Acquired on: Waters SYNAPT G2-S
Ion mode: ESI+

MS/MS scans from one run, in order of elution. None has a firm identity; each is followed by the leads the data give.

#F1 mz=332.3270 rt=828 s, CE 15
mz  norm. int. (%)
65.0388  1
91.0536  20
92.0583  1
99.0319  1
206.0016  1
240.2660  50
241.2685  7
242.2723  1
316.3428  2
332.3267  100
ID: Benzyl-dimethyl-tetradecylammonium, CCCCCCCCCCCCCC[N+](C)(C)Cc1ccccc1 or a close isomer (C23H42N, [M]+). Likely class: Benzene and substituted derivatives. A better scan would help confirm this.
Fragment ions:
  332.3267 C23H42N+ precursor
  240.2660 C16H34N+
  91.0536 C7H7+
Structure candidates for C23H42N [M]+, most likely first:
  Benzyl-dimethyl-tetradecylammonium, CCCCCCCCCCCCCC[N+](C)(C)Cc1ccccc1 90%
  not listed 10%

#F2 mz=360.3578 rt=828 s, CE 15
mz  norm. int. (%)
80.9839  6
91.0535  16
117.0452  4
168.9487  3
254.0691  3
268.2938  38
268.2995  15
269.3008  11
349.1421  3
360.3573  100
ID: Ion formula probably C25H46N+. A better scan would help confirm this.

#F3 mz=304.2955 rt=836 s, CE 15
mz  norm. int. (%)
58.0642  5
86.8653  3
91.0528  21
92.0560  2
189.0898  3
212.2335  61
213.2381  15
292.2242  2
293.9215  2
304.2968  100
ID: Composition C21H38N+; not identified further. A better scan would help confirm this.

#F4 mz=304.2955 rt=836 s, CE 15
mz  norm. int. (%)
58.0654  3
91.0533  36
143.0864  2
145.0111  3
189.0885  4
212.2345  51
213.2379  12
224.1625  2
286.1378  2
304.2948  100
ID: [M]+ of C21H38N; probably Benzododecinium, CCCCCCCCCCCC[N+](C)(C)Cc1ccccc1 or a near isomer. Likely class: Benzene and substituted derivatives. A better scan would help confirm this.
Fragment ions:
  212.2345 C14H30N+
  91.0533 C7H7+
  58.0654 C3H8N+
Structure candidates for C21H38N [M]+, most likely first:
  Benzododecinium, CCCCCCCCCCCC[N+](C)(C)Cc1ccccc1 90%
  not listed 10%

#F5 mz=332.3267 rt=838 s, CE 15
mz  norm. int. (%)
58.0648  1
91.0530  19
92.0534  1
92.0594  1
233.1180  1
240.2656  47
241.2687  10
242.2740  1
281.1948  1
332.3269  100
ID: Benzyl-dimethyl-tetradecylammonium, CCCCCCCCCCCCCC[N+](C)(C)Cc1ccccc1 or a close isomer (C23H42N, [M]+). Likely class: Benzene and substituted derivatives. A better scan would help confirm this.
Fragment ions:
  332.3269 C23H42N+ precursor
  240.2656 C16H34N+
  91.0530 C7H7+
Structure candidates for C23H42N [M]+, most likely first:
  Benzyl-dimethyl-tetradecylammonium, CCCCCCCCCCCCCC[N+](C)(C)Cc1ccccc1 90%
  not listed 10%

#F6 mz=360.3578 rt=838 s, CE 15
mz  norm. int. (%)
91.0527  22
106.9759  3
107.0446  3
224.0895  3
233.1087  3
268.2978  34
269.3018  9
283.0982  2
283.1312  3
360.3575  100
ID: Tentatively Cetalkonium, CCCCCCCCCCCCCCCC[N+](C)(C)Cc1ccccc1 or a related isomer (C25H46N, [M]+). Likely class: Benzene and substituted derivatives. A better scan would help confirm this.
Fragment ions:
  360.3575 C25H46N+ precursor
  268.2978 C18H38N+
  91.0527 C7H7+
Structure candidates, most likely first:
  Cetalkonium, CCCCCCCCCCCCCCCC[N+](C)(C)Cc1ccccc1 as [M]+ 52%
  N-benzyloctadecan-1-amine, CCCCCCCCCCCCCCCCCCNCc1ccccc1 as [M+H]+ 3%
  not listed 45%

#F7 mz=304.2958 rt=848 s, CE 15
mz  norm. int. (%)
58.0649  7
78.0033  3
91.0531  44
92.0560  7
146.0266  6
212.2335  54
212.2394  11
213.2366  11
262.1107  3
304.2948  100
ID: Composition C21H38N+; not identified further. A better scan would help confirm this.

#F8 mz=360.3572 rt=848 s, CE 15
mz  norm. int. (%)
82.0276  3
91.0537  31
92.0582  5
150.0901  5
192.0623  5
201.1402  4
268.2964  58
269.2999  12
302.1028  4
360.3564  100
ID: Tentatively Cetalkonium, CCCCCCCCCCCCCCCC[N+](C)(C)Cc1ccccc1 or a related isomer (C25H46N, [M]+). A better scan would help confirm this.
Fragment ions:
  268.2964 C18H38N+
  91.0537 C7H7+
Structure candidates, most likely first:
  Cetalkonium, CCCCCCCCCCCCCCCC[N+](C)(C)Cc1ccccc1 as [M]+ 58%
  N-benzyloctadecan-1-amine, CCCCCCCCCCCCCCCCCCNCc1ccccc1 as [M+H]+ 5%
  not listed 37%

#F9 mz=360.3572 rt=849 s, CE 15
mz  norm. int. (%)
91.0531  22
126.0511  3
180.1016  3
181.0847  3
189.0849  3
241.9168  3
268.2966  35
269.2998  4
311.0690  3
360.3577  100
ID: Tentatively Cetalkonium, CCCCCCCCCCCCCCCC[N+](C)(C)Cc1ccccc1 or a related isomer (C25H46N, [M]+). A better scan would help confirm this.
Fragment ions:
  360.3577 C25H46N+ precursor
  268.2966 C18H38N+
  91.0531 C7H7+
Structure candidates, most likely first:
  Cetalkonium, CCCCCCCCCCCCCCCC[N+](C)(C)Cc1ccccc1 as [M]+ 58%
  N-benzyloctadecan-1-amine, CCCCCCCCCCCCCCCCCCNCc1ccccc1 as [M+H]+ 3%
  not listed 39%

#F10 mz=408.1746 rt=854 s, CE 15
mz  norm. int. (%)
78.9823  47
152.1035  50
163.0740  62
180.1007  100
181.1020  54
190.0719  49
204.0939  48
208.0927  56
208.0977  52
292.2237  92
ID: Tentative formulas, best first: C16H30N3O7S+ 0.10. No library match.

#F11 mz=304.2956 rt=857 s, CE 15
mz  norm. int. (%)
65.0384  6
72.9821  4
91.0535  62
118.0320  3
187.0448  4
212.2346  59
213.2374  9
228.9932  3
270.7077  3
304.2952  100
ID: [M]+ of C21H38N; probably Benzododecinium, CCCCCCCCCCCC[N+](C)(C)Cc1ccccc1 or a near isomer. Likely class: Benzene and substituted derivatives. A better scan would help confirm this.
Fragment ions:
  304.2952 C21H38N+ precursor
  212.2346 C14H30N+
  91.0535 C7H7+
  65.0384 C5H5+
Structure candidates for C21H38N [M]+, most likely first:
  Benzododecinium, CCCCCCCCCCCC[N+](C)(C)Cc1ccccc1 87%
  not listed 13%

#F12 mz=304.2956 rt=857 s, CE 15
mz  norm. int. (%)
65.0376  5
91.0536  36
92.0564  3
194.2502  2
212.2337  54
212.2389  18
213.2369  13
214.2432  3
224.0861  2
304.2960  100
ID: Composition C21H38N+; not identified further. A better scan would help confirm this.

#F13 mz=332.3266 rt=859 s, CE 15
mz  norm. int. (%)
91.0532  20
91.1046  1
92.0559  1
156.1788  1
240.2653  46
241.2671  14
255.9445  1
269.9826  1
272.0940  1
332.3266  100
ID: Benzyl-dimethyl-tetradecylammonium, CCCCCCCCCCCCCC[N+](C)(C)Cc1ccccc1 or a close isomer (C23H42N, [M]+). Likely class: Benzene and substituted derivatives. A better scan would help confirm this.
Fragment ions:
  332.3266 C23H42N+ precursor
  240.2653 C16H34N+
  91.0532 C7H7+
Structure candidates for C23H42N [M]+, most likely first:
  Benzyl-dimethyl-tetradecylammonium, CCCCCCCCCCCCCC[N+](C)(C)Cc1ccccc1 90%
  not listed 10%

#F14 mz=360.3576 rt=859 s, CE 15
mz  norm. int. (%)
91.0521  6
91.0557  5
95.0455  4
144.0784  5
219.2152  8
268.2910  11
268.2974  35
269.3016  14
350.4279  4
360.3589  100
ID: Ion formula probably C25H46N+. A better scan would help confirm this.

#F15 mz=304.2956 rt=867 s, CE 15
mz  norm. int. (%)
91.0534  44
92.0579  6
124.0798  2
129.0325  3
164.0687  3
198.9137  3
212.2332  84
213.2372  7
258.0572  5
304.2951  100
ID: Ion formula probably C21H38N+. A better scan would help confirm this.

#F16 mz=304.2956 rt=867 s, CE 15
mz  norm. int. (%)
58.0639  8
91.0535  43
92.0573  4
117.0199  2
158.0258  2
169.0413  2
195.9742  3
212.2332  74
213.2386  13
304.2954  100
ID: Composition C21H38N+; not identified further. A better scan would help confirm this.

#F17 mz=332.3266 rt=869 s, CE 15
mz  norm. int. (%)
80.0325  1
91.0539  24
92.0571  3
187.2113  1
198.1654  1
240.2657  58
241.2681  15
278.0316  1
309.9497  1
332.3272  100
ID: Benzyl-dimethyl-tetradecylammonium, CCCCCCCCCCCCCC[N+](C)(C)Cc1ccccc1 or a close isomer (C23H42N, [M]+). Likely class: Benzene and substituted derivatives. A better scan would help confirm this.
Fragment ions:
  332.3272 C23H42N+ precursor
  240.2657 C16H34N+
  91.0539 C7H7+
Structure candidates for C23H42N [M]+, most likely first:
  Benzyl-dimethyl-tetradecylammonium, CCCCCCCCCCCCCC[N+](C)(C)Cc1ccccc1 90%
  not listed 10%

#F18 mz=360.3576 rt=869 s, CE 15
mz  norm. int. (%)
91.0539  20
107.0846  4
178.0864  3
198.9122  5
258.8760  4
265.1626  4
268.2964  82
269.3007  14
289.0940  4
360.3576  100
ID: Tentatively Cetalkonium, CCCCCCCCCCCCCCCC[N+](C)(C)Cc1ccccc1 or a related isomer (C25H46N, [M]+). Likely class: Benzene and substituted derivatives. A better scan would help confirm this.
Fragment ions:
  360.3576 C25H46N+ precursor
  268.2964 C18H38N+
  107.0846 C8H11+
  91.0539 C7H7+
Structure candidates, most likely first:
  Cetalkonium, CCCCCCCCCCCCCCCC[N+](C)(C)Cc1ccccc1 as [M]+ 58%
  N-benzyloctadecan-1-amine, CCCCCCCCCCCCCCCCCCNCc1ccccc1 as [M+H]+ 3%
  benzyl-decyl-heptyl-methylazanium, CCCCCCCCCC[N+](C)(CCCCCCC)Cc1ccccc1 as [M]+ 3%
  not listed 36%

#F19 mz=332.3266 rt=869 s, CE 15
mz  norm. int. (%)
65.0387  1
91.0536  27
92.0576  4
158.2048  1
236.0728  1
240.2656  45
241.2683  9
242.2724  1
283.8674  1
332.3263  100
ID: Benzyl-dimethyl-tetradecylammonium, CCCCCCCCCCCCCC[N+](C)(C)Cc1ccccc1 or a close isomer (C23H42N, [M]+). Likely class: Benzene and substituted derivatives. A better scan would help confirm this.
Fragment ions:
  332.3263 C23H42N+ precursor
  240.2656 C16H34N+
  91.0536 C7H7+
Structure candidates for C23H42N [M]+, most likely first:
  Benzyl-dimethyl-tetradecylammonium, CCCCCCCCCCCCCC[N+](C)(C)Cc1ccccc1 90%
  not listed 10%

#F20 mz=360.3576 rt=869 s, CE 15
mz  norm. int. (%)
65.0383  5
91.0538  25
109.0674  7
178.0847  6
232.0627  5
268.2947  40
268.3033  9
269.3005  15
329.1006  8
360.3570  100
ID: Ion formula probably C25H46N+. A better scan would help confirm this.

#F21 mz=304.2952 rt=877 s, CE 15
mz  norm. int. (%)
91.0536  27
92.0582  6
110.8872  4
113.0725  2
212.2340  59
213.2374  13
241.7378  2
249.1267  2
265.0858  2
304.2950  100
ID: Tentative formulas, best first: C16H38N3O2+ 0.11. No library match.

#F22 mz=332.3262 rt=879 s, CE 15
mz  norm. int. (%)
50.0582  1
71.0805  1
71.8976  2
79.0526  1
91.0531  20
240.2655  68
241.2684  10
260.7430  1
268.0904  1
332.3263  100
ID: [M]+ of C23H42N; probably Benzyl-dimethyl-tetradecylammonium, CCCCCCCCCCCCCC[N+](C)(C)Cc1ccccc1 or a near isomer. Likely class: Benzene and substituted derivatives. A better scan would help confirm this.
Fragment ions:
  332.3263 C23H42N+ precursor
  240.2655 C16H34N+
  91.0531 C7H7+
Structure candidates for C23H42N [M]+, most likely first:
  Benzyl-dimethyl-tetradecylammonium, CCCCCCCCCCCCCC[N+](C)(C)Cc1ccccc1 90%
  not listed 10%

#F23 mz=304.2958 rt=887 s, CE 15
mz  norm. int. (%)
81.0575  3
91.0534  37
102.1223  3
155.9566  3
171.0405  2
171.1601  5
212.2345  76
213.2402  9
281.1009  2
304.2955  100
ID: [M]+ of C21H38N; probably Benzododecinium, CCCCCCCCCCCC[N+](C)(C)Cc1ccccc1 or a near isomer. Likely class: Benzene and substituted derivatives. A better scan would help confirm this.
Fragment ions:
  304.2955 C21H38N+ precursor
  212.2345 C14H30N+
  91.0534 C7H7+
Structure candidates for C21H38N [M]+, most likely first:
  Benzododecinium, CCCCCCCCCCCC[N+](C)(C)Cc1ccccc1 86%
  not listed 14%

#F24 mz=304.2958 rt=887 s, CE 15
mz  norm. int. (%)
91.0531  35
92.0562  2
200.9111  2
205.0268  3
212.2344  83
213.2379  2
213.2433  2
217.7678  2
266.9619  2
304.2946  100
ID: Tentative formulas, best first: C16H38N3O2+ 0.33; C21H38N+ 0.27. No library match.

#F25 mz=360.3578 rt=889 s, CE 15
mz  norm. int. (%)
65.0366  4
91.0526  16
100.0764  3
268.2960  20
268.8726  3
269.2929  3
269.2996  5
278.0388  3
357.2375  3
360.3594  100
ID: Tentatively Cetalkonium, CCCCCCCCCCCCCCCC[N+](C)(C)Cc1ccccc1 or a related isomer (C25H46N, [M]+). Likely class: Benzene and substituted derivatives. A better scan would help confirm this.
Fragment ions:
  360.3594 C25H46N+ precursor
  268.2960 C18H38N+
  91.0526 C7H7+
  65.0366 C5H5+
Structure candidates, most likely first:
  Cetalkonium, CCCCCCCCCCCCCCCC[N+](C)(C)Cc1ccccc1 as [M]+ 58%
  N-benzyloctadecan-1-amine, CCCCCCCCCCCCCCCCCCNCc1ccccc1 as [M+H]+ 4%
  not listed 38%

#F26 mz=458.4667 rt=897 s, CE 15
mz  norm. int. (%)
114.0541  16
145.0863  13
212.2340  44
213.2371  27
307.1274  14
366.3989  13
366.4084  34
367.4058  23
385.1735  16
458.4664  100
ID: Ion formula probably C32H60N+. A better scan would help confirm this. Some main peaks are unassigned, so the spectrum may be mixed.

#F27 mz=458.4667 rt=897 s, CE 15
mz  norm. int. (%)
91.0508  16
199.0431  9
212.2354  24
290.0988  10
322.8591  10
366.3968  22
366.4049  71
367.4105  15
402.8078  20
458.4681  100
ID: Ion formula probably C32H60N+.

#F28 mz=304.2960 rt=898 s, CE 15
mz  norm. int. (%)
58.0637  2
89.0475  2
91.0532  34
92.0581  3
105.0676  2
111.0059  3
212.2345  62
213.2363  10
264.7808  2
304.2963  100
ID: [M]+ of C21H38N; probably Benzododecinium, CCCCCCCCCCCC[N+](C)(C)Cc1ccccc1 or a near isomer. Likely class: Benzene and substituted derivatives. A better scan would help confirm this.
Fragment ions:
  304.2963 C21H38N+ precursor
  212.2345 C14H30N+
  91.0532 C7H7+
Structure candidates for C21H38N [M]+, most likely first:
  Benzododecinium, CCCCCCCCCCCC[N+](C)(C)Cc1ccccc1 90%
  not listed 10%

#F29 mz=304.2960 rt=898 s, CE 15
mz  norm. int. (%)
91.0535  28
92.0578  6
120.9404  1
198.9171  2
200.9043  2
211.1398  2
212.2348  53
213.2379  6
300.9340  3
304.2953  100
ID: [M]+ of C21H38N; probably Benzododecinium, CCCCCCCCCCCC[N+](C)(C)Cc1ccccc1 or a near isomer. Likely class: Benzene and substituted derivatives. A better scan would help confirm this.
Fragment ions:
  304.2953 C21H38N+ precursor
  212.2348 C14H30N+
  91.0535 C7H7+
Structure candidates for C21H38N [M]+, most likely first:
  Benzododecinium, CCCCCCCCCCCC[N+](C)(C)Cc1ccccc1 90%
  not listed 10%

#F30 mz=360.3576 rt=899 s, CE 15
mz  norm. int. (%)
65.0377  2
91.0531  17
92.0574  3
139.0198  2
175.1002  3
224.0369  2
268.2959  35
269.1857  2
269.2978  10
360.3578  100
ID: Tentatively Cetalkonium, CCCCCCCCCCCCCCCC[N+](C)(C)Cc1ccccc1 or a related isomer (C25H46N, [M]+). A better scan would help confirm this.
Fragment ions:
  360.3578 C25H46N+ precursor
  268.2959 C18H38N+
  91.0531 C7H7+
  65.0377 C5H5+
Structure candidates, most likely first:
  Cetalkonium, CCCCCCCCCCCCCCCC[N+](C)(C)Cc1ccccc1 as [M]+ 58%
  N-benzyloctadecan-1-amine, CCCCCCCCCCCCCCCCCCNCc1ccccc1 as [M+H]+ 4%
  benzyl(trihexyl)azanium, CCCCCC[N+](CCCCCC)(CCCCCC)Cc1ccccc1 as [M]+ 3%
  not listed 35%

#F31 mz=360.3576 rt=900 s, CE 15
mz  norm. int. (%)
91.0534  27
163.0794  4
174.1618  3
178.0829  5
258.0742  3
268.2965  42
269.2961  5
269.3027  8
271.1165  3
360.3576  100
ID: Tentatively Cetalkonium, CCCCCCCCCCCCCCCC[N+](C)(C)Cc1ccccc1 or a related isomer (C25H46N, [M]+). A better scan would help confirm this.
Fragment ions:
  360.3576 C25H46N+ precursor
  268.2965 C18H38N+
  91.0534 C7H7+
Structure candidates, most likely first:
  Cetalkonium, CCCCCCCCCCCCCCCC[N+](C)(C)Cc1ccccc1 as [M]+ 58%
  N-benzyloctadecan-1-amine, CCCCCCCCCCCCCCCCCCNCc1ccccc1 as [M+H]+ 4%
  benzyl(trihexyl)azanium, CCCCCC[N+](CCCCCC)(CCCCCC)Cc1ccccc1 as [M]+ 3%
  not listed 35%

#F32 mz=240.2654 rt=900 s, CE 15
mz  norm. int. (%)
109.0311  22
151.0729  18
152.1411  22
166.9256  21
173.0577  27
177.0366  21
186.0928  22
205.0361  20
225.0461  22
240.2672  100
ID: Composition C16H34N+; not identified further. May be an in-source fragment. Some main peaks are unassigned, so the spectrum may be mixed.

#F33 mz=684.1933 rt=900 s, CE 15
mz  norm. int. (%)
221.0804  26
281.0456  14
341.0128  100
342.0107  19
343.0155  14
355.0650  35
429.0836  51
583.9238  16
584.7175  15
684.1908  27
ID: Reads as siloxane background ion. A better scan would help confirm this.

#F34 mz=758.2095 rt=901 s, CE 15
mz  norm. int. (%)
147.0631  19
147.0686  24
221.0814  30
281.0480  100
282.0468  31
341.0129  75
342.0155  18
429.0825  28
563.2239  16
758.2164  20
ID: Reads as siloxane background ion. A better scan would help confirm this.
